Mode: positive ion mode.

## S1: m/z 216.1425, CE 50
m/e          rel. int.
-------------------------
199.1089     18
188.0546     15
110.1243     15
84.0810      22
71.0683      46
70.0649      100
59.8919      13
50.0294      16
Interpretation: Ion formula C10H19N2O3+; adduct and structure open. What was isolated is the M+1 isotope of that ion. The spectrum may be mixed. Observed at 1030 s.

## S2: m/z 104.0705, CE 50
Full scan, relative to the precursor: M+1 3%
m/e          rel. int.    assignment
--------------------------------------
104.0709     7            C4H10NO2+ precursor
61.0106      65
58.0650      7            C3H8N+ (loss of CH2O2)
57.0335      7            C3H5O+ (loss of CH5NO)
56.0494      100          C3H6N+ (loss of CH4O2)
50.0253      4
Interpretation: Ion C4H10NO2+, likely [M+H]+ of C4H9NO2; structure open. Observed at 1031 s.
Ranked candidates for C4H9NO2 [M+H]+: (3-aminooxetan-3-yl)methanol, NC1(CO)COC1 (0.11) | other (0.89)

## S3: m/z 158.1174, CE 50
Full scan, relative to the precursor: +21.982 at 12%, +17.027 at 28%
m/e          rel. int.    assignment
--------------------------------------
158.1176     41           C8H16NO2+ precursor
112.1119     100          C7H14N+ (loss of CH2O2)
103.1359     13
70.0653      18           C4H8N+ (loss of C4H8O2)
62.0933      13
44.0498      13           C2H6N+
40.0663      15
Interpretation: Ion C8H16NO2+, likely [M+H]+ of C8H15NO2; structure open. Class: Carboxylic acids and derivatives. Observed at 1029 s.
Ranked candidates for C8H15NO2 [M+H]+: azocane-2-carboxylic acid, O=C(O)C1CCCCCCN1 (0.17) | other (0.83)

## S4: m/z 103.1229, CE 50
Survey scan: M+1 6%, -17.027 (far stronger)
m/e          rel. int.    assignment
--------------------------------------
86.0962      100          C5H12N+ (loss of NH3)
77.0386      17
66.0893      15
Interpretation: Ion C5H15N2+, likely [M+H]+ of C5H14N2; structure open. Observed at 1030 s.
Ranked candidates for C5H14N2 [M+H]+: Cadaverine, NCCCCCN (0.34) | Dimethylaminopropylamine, CN(C)CCCN (0.06) | N-Isopropylethylenediamine, CC(C)NCCN (0.03) | other (0.57)

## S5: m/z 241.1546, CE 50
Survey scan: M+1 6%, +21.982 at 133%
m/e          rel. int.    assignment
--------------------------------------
241.1535     42           C12H21N2O3+ precursor
160.1049     34
91.9555      35
85.8777      29
82.0650      53           C5H8N+
72.0808      100          C4H10N+
70.0651      55           C4H8N+
Interpretation: Ion C12H21N2O3+, likely [M+H]+ of C12H20N2O3; structure open. Observed at 1032 s.

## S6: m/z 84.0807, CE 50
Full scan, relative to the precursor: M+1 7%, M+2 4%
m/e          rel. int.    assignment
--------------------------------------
84.0807      100          C5H10N+ precursor
72.0396      2
56.9572      2
56.0495      25           C3H6N+ (loss of C2H4)
55.0542      4            C4H7+ (loss of CH3N)
Interpretation: Ion C5H10N+, likely [M+H]+ of C5H9N; structure open. Observed at 1028 s.
Ranked candidates for C5H9N [M+H]+: Pentanenitrile, CCCCC#N (0.22) | 2-Methylbutyronitrile, CCC(C)C#N (0.11) | 2-methyl-1-azabicyclo[1.1.1]pentane, CC1C2CN1C2 (0.07) | other (0.60)

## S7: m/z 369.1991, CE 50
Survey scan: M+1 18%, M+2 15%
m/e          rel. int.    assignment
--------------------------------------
232.1413     73
156.0762     48           C6H10N3O2+
112.0866     36           C5H10N3+
110.0717     100          C5H8N3+
70.0652      75           C4H8N+
Interpretation: Ion C14H25N8O4+, likely [M+H]+ of C14H24N8O4; structure open. Observed at 1029 s.
Ranked candidates for C14H24N8O4 [M+H]+: NCC(=O)NC(CCCN=C(N)N)C(=O)NC(Cc1cnc[nH]1)C(=O)O (0.06) | NC(N)=NCCCC(N)C(=O)NCC(=O)NC(Cc1cnc[nH]1)C(=O)O (0.04) | other (0.90)

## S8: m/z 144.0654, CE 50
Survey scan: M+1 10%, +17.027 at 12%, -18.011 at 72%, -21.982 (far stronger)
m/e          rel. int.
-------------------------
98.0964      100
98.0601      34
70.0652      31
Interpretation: Ion C6H10NO3+, likely [M+H]+ of C6H9NO3; structure open. Much of the strong signal is not assigned to this ion. Observed at 1033 s.

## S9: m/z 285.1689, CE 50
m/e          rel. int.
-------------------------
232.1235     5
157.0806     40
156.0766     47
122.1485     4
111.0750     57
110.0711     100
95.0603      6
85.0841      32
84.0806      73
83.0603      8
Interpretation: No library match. No formula scored well. Low-mass fragments fit 110.0711 C5H8N3+, 95.0603 C5H7N2+, 84.0806 C5H10N+, 83.0603 C4H7N2+. Possible markers: 110.0711 (histidine immonium), 84.0806 (lysine or pipecolate immonium). The spectrum may be mixed. Observed at 1032 s.

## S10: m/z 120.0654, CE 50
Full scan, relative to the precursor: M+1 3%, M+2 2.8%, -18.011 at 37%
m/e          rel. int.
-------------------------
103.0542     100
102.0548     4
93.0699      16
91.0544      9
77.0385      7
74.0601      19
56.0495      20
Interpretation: Ion formula C4H10NO3+; adduct and structure open. Observed at 1029 s.

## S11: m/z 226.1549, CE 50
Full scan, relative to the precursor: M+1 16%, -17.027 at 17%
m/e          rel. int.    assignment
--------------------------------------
209.1297     100
154.0738     21           C7H10N2O2+•
125.0709     60           C6H9N2O+
84.0806      26           C5H10N+
70.0652      62           C4H8N+
65.0389      18           C5H5+
Interpretation: Ion C11H20N3O2+, likely [M+H]+ of C11H19N3O2; structure open. Observed at 1029 s.
Ranked candidates for C11H19N3O2 [M+H]+: NCCCCC1NC(=O)C2CCCN2C1=O (0.30) | other (0.70)

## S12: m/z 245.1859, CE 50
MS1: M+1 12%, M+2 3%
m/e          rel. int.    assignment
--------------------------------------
120.0813     6            C8H10N+
86.0964      100          C5H12N+
70.0652      26           C4H8N+
69.0699      14           C5H9+
63.0493      6
Interpretation: Tentatively H-Leu-Ile-OH, CCC(C)C(NC(=O)C(N)CC(C)C)C(=O)O or a related isomer (C12H24N2O3, [M+H]+). Observed at 1033 s.

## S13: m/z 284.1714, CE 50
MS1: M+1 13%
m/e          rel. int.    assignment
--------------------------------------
231.1242     5            C12H15N4O+ (loss of 2 H2O + NH3)
156.0768     74           C6H10N3O2+
129.1024     4
110.0712     100          C5H8N3+
95.0603      6            C5H7N2+
84.0807      74           C5H10N+
83.0601      5            C4H7N2+
56.0493      3
Interpretation: Tentatively Histidinyl-Lysine, NCCCCC(NC(=O)C(N)Cc1c[nH]cn1)C(=O)O or a related isomer (C12H21N5O3, [M+H]+). Observed at 1029 s.
Ranked candidates for C12H21N5O3 [M+H]+: Histidinyl-Lysine, NCCCCC(NC(=O)C(N)Cc1c[nH]cn1)C(=O)O (0.33) | lysylhistidine, NCCCCC(N)C(=O)NC(Cc1cnc[nH]1)C(=O)O (0.14) | other (0.53)

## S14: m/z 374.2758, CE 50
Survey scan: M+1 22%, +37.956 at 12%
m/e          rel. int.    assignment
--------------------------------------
236.0307     19
201.8558     20
129.1023     36           C6H13N2O+
84.0806      100          C5H10N+
Interpretation: Ion C17H36N5O4+, likely [M+H]+ of C17H35N5O4; structure open. This scan alone may not settle the call. Observed at 1032 s.
Ranked candidates for C17H35N5O4 [M+H]+: Lys-Lys-Val, CC(C)C(NC(=O)C(CCCCN)NC(=O)C(N)CCCCN)C(=O)O (0.17) | lysylvalyllysine, CC(C)C(NC(=O)C(N)CCCCN)C(=O)NC(CCCCN)C(=O)O (0.07) | other (0.76)

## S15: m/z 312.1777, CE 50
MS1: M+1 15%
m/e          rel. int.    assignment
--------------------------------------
312.1806     16           C12H22N7O3+ precursor
216.0952     8
175.1188     43           C6H15N4O2+
158.0926     11           C6H12N3O2+
156.0772     30           C6H10N3O2+
112.0865     19           C5H10N3+
110.0712     88           C5H8N3+
95.0602      12           C5H7N2+
70.0650      100          C4H8N+
60.0555      16
Interpretation: Tentatively arginylhistidine, N=C(N)NCCCC(N)C(=O)NC(Cc1cnc[nH]1)C(=O)O or a related isomer (C12H21N7O3, [M+H]+). Class: Carboxylic acids and derivatives. Observed at 1033 s.
Ranked candidates for C12H21N7O3 [M+H]+: arginylhistidine, N=C(N)NCCCC(N)C(=O)NC(Cc1cnc[nH]1)C(=O)O (0.32) | histidylarginine, NC(N)=NCCCC(NC(=O)C(N)Cc1cnc[nH]1)C(=O)O (0.05) | other (0.63)

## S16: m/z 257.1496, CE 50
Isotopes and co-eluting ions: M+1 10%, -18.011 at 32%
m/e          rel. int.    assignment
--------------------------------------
98.0965      100          C6H12N+
98.0598      25           C5H8NO+
84.0809      13           C5H10N+
70.0652      18           C4H8N+
Interpretation: Ion C12H21N2O4+, likely [M+H]+ of C12H20N2O4; structure open. Class: Carboxylic acids and derivatives. Observed at 1033 s.
Ranked candidates for C12H20N2O4 [M+H]+: CCC(C)C(NC(=O)CN1CCCC1=O)C(=O)O (0.10) | CC(C)CC(NC(=O)C1CCCN1C=O)C(=O)O (in silico) (0.06) | CCC(C)C(NC(=O)C1CCCN1C=O)C(=O)O (in silico) (0.05) | CC(C)CC(NC(=O)CN1CCCC1=O)C(=O)O (0.03) | other (0.76)

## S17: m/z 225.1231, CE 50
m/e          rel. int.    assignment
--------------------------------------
168.0686     42
98.9461      20
86.0965      65           C5H12N+
84.0444      62           C4H6NO+
58.0651      100          C3H8N+
Interpretation: Ion formula C11H17N2O3+; adduct and structure open. This scan alone may not settle the call. The spectrum may be mixed. Observed at 1031 s.

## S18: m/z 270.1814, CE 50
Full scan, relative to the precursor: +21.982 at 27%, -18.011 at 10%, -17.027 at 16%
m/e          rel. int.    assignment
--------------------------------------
225.1582     100
211.1445     56           C11H19N2O2+ (loss of C2H5NO)
112.0764     57           C6H10NO+
86.0969      85           C5H12N+
84.0809      86           C5H10N+
Interpretation: Best ion formula, uncertain: C13H24N3O3+. Observed at 1030 s.

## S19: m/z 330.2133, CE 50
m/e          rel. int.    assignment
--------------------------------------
240.2270     22
106.0114     22
84.0809      100          C5H10N+
74.0911      24
70.0649      55           C4H8N+
Interpretation: Ion C14H28N5O4+, likely [M+H]+ of C14H27N5O4; structure open. This scan alone may not settle the call. Observed at 1028 s.

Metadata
Acquired on: Thermo Orbitrap Exploris 240
Sample: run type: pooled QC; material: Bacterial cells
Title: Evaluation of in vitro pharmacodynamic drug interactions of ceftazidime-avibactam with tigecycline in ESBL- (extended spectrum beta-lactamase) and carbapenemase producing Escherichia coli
